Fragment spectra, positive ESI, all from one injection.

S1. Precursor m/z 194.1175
mass=58.066;height=18 = C3H8N+
mass=102.970;height=1
mass=107.049;height=3 = C7H7O+ loss of C4H9NO
mass=135.044;height=52 = C8H7O2+ loss of C3H9N
mass=136.048;height=1
mass=149.883;height=1
mass=152.089;height=1
mass=170.915;height=1
mass=188.924;height=3
mass=194.118;height=100 = C11H16NO2+ (precursor)
Result: [M]+ of C11H16NO2; best candidate, uncertain: (4-carboxyphenyl)methyl-trimethylazanium, C[N+](C)(C)Cc1ccc(C(=O)O)cc1. Retention 3 s.
Possible structures for C11H16NO2 [M]+ (probability): (4-carboxyphenyl)methyl-trimethylazanium, C[N+](C)(C)Cc1ccc(C(=O)O)cc1 (0.58); (3-carboxyphenyl)methyl-trimethylazanium, C[N+](C)(C)Cc1cccc(C(=O)O)c1 (0.06); something else (0.36)

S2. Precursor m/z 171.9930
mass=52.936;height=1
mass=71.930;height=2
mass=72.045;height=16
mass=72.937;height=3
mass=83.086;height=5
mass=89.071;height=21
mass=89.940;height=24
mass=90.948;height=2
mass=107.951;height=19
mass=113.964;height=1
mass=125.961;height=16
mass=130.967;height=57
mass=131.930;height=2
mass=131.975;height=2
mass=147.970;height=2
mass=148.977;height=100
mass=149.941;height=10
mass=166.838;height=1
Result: Reads as inorganic or metal-containing ion. Retention 3 s.

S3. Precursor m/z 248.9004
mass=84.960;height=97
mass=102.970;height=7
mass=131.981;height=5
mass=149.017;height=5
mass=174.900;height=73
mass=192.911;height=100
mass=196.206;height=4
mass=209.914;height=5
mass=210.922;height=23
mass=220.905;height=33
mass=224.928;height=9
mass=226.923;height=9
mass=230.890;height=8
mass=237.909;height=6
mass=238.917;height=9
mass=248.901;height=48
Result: Reads as inorganic or metal-containing ion. Retention 4 s.

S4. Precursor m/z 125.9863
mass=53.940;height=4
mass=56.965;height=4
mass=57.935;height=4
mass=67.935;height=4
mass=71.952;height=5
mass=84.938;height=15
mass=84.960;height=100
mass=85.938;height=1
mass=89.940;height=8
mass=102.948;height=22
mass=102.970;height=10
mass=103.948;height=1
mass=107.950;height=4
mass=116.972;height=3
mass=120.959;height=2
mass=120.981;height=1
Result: Reads as inorganic or metal-containing ion. Retention 4 s.

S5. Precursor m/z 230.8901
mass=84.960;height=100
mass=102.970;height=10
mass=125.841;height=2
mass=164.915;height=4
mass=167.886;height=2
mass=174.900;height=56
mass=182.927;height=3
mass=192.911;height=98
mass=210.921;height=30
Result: Reads as inorganic or metal-containing ion. Retention 4 s.

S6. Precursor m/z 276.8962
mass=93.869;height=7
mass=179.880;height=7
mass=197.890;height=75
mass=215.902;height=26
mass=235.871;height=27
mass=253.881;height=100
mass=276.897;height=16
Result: Reads as inorganic or metal-containing ion. Retention 5 s.

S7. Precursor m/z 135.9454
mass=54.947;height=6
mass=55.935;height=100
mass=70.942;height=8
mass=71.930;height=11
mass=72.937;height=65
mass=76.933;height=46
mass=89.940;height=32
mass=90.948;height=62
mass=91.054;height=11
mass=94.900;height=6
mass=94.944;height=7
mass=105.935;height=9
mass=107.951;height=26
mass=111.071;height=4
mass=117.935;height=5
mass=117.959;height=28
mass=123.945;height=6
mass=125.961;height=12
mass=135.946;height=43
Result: Reads as inorganic or metal-containing ion. Retention 5 s.

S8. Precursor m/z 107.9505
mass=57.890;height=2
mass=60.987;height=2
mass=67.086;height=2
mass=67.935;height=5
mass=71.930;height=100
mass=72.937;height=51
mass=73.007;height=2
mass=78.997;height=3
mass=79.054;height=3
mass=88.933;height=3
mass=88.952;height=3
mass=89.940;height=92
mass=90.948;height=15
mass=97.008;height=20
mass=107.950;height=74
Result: Reads as inorganic or metal-containing ion. Retention 5 s.

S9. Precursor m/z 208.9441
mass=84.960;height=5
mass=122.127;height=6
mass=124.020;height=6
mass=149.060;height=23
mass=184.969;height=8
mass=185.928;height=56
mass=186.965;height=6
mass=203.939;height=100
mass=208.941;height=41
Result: Reads as inorganic or metal-containing ion. Retention 6 s.

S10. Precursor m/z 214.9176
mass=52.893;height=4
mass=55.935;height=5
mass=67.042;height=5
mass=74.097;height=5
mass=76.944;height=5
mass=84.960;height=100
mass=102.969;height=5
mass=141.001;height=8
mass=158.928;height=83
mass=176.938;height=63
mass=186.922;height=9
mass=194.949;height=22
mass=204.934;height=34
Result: Reads as inorganic or metal-containing ion. Retention 7 s.

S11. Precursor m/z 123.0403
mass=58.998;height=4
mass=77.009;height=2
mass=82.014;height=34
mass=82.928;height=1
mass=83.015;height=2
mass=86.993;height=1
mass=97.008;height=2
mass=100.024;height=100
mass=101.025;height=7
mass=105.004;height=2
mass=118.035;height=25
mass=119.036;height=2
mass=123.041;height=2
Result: Reads as magnesium adduct ion (MgC4H7N2O+). Retention 13 s.

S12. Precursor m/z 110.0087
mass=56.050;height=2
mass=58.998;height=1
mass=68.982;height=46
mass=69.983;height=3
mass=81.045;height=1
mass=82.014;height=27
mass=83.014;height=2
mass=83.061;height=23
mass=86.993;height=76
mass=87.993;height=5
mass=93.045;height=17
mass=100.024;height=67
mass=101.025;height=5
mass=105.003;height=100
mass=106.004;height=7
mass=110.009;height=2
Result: Reads as magnesium adduct ion (MgC3H4NO2+). Retention 13 s.

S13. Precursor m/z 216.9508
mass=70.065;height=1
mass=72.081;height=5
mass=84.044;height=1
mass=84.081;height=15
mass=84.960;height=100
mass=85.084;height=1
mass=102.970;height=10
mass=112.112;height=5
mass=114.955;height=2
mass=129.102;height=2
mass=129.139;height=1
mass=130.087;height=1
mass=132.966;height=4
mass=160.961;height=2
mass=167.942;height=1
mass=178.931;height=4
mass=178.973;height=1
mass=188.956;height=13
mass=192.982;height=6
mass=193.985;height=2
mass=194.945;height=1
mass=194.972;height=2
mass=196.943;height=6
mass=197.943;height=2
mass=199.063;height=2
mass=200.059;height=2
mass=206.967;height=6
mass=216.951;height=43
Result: Reads as inorganic or metal-containing ion. Retention 13 s.

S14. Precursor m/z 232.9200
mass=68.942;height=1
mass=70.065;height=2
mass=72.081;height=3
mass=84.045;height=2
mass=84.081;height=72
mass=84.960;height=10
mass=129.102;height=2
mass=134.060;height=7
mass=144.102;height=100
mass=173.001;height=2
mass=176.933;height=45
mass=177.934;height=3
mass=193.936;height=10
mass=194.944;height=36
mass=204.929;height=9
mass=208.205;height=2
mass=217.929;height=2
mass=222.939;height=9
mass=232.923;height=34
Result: Reads as inorganic or metal-containing ion. This scan alone may not settle the call. Retention 13 s.

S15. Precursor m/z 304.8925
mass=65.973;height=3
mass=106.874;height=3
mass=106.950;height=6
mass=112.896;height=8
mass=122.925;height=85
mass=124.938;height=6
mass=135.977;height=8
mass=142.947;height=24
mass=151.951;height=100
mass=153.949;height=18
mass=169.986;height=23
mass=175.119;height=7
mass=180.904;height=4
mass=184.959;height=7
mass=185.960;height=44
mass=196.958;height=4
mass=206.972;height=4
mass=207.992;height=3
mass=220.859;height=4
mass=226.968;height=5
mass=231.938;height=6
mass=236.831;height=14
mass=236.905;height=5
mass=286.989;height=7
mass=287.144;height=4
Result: Reads as inorganic or metal-containing ion. Retention 14 s.

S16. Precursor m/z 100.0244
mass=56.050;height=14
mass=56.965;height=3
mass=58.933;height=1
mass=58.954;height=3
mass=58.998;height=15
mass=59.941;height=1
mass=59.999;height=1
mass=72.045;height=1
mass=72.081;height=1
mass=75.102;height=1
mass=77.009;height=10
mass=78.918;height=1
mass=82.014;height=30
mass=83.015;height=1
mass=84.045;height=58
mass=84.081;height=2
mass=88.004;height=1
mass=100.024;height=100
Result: Reads as magnesium adduct ion (MgC2H6NO2+). This scan alone may not settle the call. Retention 14 s.

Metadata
Organism or sample type: Mus musculus
Acquired on: Q Exactive
Preparation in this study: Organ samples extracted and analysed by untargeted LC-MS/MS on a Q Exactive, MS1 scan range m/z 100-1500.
Material: brain
Sex: female
Data set: ABX 3D Mouse Plates 22-28
Keywords: 3DMouse
